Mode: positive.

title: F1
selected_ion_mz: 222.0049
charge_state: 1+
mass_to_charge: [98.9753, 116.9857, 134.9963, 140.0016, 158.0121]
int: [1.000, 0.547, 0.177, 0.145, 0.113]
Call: Likely calcium adduct ion: CaC6H9NO4Na+. (p = 0.94). RT = 5.3 min

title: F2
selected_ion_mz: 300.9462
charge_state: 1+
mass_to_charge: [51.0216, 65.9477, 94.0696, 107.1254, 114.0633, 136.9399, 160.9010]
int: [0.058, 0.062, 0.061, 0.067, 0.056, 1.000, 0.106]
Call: Reads as inorganic or metal-containing ion. (p = 0.65). RT = 5.4 min

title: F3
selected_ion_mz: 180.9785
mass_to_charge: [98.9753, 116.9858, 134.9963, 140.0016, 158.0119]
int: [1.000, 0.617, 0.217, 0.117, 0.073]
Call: Reads as inorganic or metal-containing ion. (p = 0.80). RT = 5.4 min

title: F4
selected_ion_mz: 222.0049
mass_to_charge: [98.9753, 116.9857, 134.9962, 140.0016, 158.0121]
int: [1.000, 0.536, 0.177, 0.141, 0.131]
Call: Likely calcium adduct ion: CaC6H9NO4Na+. (p = 0.94). RT = 5.4 min

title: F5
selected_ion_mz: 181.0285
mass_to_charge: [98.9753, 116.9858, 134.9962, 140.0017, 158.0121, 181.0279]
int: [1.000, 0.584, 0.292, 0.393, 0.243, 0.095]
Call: Likely calcium adduct ion: CaC6H9N2O2+. (p = 0.89). RT = 5.4 min

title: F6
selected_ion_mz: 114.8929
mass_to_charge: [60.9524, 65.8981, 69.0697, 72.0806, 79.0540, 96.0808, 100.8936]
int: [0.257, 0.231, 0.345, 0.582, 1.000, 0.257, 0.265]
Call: No annotation. RT = 5.4 min

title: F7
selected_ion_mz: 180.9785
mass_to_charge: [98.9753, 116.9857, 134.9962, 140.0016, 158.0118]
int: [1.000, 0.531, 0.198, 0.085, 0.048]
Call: Reads as inorganic or metal-containing ion. (p = 0.80). RT = 5.5 min

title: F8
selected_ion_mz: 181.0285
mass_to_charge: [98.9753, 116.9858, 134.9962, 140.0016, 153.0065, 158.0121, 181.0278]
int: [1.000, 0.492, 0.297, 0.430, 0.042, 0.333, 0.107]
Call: Likely calcium adduct ion: CaC6H9N2O2+. (p = 0.89). RT = 5.5 min

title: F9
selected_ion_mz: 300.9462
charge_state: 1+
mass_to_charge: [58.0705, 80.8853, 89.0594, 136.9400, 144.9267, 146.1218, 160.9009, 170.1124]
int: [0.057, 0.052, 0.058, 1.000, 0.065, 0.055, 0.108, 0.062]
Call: Likely salt cluster ion: C6H9O6Na2K2+. This scan alone may not settle the call. (p = 0.95). RT = 5.6 min

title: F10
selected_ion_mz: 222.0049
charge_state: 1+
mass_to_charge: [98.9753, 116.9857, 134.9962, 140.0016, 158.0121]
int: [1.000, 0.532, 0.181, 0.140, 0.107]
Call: Likely calcium adduct ion: CaC6H9NO4Na+. (p = 0.94). RT = 5.6 min

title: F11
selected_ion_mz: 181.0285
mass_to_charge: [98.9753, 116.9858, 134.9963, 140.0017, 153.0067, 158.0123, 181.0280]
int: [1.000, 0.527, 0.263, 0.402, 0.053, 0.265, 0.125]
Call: Likely calcium adduct ion: CaC6H9N2O2+. (p = 0.89). RT = 5.6 min

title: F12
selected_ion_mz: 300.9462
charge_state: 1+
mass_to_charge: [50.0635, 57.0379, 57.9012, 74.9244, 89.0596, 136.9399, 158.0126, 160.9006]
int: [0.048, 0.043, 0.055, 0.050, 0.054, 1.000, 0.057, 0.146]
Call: Likely salt cluster ion: C6H9O6Na2K2+. This scan alone may not settle the call. (p = 0.95). RT = 5.6 min

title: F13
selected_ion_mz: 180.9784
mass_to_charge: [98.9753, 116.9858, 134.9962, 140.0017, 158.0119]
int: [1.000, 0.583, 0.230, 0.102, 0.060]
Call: Reads as inorganic or metal-containing ion. (p = 0.80). RT = 5.6 min

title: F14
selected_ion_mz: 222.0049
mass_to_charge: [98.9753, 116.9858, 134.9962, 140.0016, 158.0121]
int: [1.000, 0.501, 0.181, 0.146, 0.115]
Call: Likely calcium adduct ion: CaC6H9NO4Na+. (p = 0.94). RT = 5.6 min

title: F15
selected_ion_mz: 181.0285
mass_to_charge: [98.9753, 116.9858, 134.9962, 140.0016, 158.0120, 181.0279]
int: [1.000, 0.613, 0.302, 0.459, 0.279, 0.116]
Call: Likely calcium adduct ion: CaC6H9N2O2+. (p = 0.89). RT = 5.7 min

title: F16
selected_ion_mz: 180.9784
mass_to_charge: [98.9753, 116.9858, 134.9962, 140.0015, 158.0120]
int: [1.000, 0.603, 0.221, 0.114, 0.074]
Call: Reads as inorganic or metal-containing ion. (p = 0.80). RT = 5.7 min

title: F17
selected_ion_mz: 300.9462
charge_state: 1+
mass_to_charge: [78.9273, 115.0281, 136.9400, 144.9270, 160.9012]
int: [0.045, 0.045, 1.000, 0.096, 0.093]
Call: Likely salt cluster ion: C6H9O6Na2K2+. This scan alone may not settle the call. (p = 0.95). RT = 5.7 min

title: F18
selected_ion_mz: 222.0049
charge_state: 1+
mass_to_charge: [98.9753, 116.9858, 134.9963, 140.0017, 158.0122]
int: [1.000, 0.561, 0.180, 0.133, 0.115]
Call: Likely calcium adduct ion: CaC6H9NO4Na+. (p = 0.94). RT = 5.7 min

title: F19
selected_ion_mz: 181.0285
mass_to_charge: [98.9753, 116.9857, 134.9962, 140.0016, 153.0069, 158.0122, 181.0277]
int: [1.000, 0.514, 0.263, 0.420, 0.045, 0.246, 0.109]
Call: Likely calcium adduct ion: CaC6H9N2O2+. (p = 0.89). RT = 5.7 min

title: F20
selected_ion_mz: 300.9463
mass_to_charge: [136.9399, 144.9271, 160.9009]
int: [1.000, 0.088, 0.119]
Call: Likely salt cluster ion: C6H9O6Na2K2+. This scan alone may not settle the call. (p = 0.95). RT = 5.8 min

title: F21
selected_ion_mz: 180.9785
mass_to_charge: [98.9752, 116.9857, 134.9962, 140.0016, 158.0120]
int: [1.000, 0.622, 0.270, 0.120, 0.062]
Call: Reads as inorganic or metal-containing ion. (p = 0.80). RT = 5.8 min

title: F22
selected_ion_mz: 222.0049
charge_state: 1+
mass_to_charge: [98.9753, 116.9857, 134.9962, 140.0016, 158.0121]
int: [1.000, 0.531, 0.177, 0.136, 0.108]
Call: Likely calcium adduct ion: CaC6H9NO4Na+. (p = 0.94). RT = 5.9 min

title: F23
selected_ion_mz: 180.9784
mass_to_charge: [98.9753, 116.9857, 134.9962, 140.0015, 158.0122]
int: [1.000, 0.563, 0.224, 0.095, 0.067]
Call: Reads as inorganic or metal-containing ion. (p = 0.80). RT = 5.9 min

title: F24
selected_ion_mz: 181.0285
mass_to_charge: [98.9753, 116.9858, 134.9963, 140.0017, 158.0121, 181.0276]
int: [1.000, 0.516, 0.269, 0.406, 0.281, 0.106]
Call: Likely calcium adduct ion: CaC6H9N2O2+. (p = 0.89). RT = 5.9 min

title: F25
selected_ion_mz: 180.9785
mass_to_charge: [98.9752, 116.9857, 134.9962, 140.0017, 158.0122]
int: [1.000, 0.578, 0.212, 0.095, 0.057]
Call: Reads as inorganic or metal-containing ion. (p = 0.80). RT = 6.0 min

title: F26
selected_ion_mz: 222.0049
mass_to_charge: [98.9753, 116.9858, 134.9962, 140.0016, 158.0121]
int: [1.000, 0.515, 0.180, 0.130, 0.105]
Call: Likely calcium adduct ion: CaC6H9NO4Na+. (p = 0.94). RT = 6.0 min

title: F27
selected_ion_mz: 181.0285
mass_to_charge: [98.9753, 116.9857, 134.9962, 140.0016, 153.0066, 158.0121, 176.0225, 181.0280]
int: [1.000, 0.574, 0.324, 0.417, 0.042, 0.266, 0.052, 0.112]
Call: Likely calcium adduct ion: CaC6H9N2O2+. (p = 0.89). RT = 6.0 min

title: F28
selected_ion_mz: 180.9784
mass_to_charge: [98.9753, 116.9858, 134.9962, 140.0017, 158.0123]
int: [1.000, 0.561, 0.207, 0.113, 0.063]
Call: Reads as inorganic or metal-containing ion. (p = 0.80). RT = 6.1 min

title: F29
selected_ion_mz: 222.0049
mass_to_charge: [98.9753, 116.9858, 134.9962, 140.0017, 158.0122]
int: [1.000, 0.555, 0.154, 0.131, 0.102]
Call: Likely calcium adduct ion: CaC6H9NO4Na+. (p = 0.94). RT = 6.1 min

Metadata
Mass spectrometer: Thermo Fusion
Sample: run type: standard; method: positive ion mode; material: metabolite standards
Data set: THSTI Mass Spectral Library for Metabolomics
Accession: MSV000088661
